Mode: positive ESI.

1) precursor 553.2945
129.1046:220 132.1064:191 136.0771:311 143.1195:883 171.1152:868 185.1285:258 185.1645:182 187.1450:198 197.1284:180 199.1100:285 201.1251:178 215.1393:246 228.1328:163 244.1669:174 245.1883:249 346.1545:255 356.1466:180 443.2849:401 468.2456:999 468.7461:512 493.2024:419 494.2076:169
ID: No annotation. RT = 211 s

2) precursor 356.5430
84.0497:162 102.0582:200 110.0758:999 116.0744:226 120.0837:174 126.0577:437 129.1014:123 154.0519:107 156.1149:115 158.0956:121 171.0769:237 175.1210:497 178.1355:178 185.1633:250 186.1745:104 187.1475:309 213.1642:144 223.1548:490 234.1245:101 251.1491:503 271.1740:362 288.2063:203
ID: Not annotated. RT = 211 s

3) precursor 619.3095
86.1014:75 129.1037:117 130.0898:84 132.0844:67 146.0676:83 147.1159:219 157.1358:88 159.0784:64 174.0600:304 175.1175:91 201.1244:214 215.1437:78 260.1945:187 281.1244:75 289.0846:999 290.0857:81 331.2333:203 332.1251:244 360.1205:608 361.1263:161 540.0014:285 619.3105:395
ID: C26H47N6O9S+; most likely C26H46N6O9S as [M+H]+. No structure assigned. RT = 198 s

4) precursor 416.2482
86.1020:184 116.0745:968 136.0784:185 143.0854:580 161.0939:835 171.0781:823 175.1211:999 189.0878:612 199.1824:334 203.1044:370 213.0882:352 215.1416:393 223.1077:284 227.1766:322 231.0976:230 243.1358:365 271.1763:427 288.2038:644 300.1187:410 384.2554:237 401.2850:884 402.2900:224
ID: By mass alone: 143.0854 C11H11+. RT = 203 s

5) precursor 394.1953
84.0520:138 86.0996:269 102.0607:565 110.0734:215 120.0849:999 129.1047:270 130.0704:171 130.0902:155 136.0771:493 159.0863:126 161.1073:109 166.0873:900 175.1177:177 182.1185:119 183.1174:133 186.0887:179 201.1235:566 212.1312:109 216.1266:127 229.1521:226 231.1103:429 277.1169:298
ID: Composition C19H28N3O6+; not identified further. RT = 197 s

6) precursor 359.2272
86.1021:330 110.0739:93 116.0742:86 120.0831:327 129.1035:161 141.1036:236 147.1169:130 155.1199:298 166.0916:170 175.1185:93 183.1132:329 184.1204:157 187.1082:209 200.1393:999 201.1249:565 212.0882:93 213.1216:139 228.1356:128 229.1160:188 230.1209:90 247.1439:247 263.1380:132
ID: By mass alone: 147.1169 C11H15+. RT = 198 s

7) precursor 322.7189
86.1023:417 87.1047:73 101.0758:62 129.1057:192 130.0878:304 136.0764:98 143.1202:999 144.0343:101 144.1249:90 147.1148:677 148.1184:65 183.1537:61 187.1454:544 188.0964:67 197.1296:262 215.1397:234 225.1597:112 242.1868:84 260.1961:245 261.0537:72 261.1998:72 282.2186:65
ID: Unassigned. RT = 210 s

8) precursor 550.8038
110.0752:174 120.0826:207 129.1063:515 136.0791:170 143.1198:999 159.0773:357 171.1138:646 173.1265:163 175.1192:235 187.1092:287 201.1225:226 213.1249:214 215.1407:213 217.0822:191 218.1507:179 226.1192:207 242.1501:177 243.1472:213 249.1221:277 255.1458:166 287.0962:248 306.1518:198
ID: Unassigned. RT = 197 s

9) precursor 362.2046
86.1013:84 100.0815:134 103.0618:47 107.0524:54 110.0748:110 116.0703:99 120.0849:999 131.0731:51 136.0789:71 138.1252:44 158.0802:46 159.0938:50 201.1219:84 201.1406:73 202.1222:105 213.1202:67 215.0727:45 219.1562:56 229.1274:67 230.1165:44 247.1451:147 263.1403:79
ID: C19H28N3O4+; most likely C19H27N3O4 as [M+H]+. No structure assigned. Much of the strong signal is not assigned to this ion. RT = 200 s

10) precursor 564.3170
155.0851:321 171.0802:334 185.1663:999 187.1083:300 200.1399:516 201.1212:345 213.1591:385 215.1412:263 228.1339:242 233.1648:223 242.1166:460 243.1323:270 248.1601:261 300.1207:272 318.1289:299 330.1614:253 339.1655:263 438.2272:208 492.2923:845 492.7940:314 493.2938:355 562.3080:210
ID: By mass alone: 155.0851 C12H11+. RT = 209 s

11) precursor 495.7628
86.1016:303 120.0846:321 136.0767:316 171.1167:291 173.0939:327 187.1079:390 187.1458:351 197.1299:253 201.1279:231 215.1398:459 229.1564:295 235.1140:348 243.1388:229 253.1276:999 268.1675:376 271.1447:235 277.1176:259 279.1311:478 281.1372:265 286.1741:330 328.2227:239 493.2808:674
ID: By mass alone: 171.1167 C13H15+. RT = 197 s

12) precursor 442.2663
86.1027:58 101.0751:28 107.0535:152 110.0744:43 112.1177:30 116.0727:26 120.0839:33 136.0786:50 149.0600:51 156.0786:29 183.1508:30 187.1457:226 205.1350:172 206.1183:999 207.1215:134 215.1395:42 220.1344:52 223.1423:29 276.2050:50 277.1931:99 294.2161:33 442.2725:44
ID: Tentative composition C25H36N3O4+. This scan alone may not settle the call. RT = 207 s

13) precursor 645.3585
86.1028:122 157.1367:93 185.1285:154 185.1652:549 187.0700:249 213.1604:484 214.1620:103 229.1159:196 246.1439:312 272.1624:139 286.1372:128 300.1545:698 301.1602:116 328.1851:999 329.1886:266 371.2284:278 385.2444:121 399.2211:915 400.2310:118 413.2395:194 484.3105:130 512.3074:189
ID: Unassigned. RT = 197 s

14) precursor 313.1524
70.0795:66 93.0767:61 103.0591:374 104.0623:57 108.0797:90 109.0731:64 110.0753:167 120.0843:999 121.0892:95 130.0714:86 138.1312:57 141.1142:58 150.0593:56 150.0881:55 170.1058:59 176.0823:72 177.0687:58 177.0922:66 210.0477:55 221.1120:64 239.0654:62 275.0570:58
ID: C18H21N2O3+; most likely C18H20N2O3 as [M+H]+. No structure assigned. Much of the strong signal is not assigned to this ion. RT = 214 s

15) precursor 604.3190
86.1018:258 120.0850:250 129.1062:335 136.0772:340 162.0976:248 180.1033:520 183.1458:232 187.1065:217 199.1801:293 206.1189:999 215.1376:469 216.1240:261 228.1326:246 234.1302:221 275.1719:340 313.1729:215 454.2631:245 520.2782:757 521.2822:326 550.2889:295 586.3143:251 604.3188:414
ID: Losses from the precursor: H2O to 586.3143. RT = 204 s

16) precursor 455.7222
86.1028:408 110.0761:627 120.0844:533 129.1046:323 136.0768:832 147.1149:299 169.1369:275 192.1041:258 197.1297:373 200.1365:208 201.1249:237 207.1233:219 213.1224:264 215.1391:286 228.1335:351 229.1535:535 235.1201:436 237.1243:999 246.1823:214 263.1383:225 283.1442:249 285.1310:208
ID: No annotation. RT = 213 s

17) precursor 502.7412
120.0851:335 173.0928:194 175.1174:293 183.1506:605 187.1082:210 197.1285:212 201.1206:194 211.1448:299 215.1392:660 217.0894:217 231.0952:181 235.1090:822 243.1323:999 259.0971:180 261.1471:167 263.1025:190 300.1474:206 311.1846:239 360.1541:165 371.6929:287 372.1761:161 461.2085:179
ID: Unassigned. RT = 195 s

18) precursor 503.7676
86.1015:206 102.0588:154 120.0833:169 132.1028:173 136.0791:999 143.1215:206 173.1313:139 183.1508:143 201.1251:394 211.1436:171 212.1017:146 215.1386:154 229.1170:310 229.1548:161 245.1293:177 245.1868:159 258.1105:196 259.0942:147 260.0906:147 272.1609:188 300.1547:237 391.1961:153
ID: By mass alone: 132.1028 C6H14NO2+. RT = 207 s

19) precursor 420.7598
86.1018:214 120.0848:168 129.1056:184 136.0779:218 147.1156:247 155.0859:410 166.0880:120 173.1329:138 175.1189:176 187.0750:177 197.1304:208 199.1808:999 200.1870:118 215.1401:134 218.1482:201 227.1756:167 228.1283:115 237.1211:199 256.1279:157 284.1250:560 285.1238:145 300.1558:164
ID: By mass alone: 173.1329 C13H17+, 155.0859 C12H11+. RT = 199 s

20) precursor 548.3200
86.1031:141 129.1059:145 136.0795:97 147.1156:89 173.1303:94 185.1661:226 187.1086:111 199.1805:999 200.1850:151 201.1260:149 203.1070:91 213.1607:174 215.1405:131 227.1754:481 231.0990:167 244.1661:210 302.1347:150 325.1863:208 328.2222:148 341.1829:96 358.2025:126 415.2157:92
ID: Tentative composition C27H50NO8S+. The call may need more than this one scan. Much of the strong signal is not assigned to this ion. RT = 202 s

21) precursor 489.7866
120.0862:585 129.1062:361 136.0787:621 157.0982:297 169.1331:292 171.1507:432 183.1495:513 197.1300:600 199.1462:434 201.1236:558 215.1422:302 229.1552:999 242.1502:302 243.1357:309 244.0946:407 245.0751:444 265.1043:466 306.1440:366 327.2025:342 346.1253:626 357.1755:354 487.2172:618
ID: No annotation. RT = 208 s

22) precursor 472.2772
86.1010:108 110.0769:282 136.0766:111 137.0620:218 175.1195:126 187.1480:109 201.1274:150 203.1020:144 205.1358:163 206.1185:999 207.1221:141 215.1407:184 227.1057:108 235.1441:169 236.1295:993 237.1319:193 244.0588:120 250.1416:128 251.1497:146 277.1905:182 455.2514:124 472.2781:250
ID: Tentative composition C26H38N3O5+. RT = 209 s

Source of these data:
Sample origin: Mus musculus
Mass spectrometer: maXis 4G
Study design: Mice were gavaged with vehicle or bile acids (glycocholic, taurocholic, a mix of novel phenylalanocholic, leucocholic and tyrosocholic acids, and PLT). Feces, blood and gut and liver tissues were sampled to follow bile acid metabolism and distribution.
Material: caecum
Extract: methanol-water (7:3)
Treatment: PLT bile acid gavage
Project: Bile acids gavage experiment
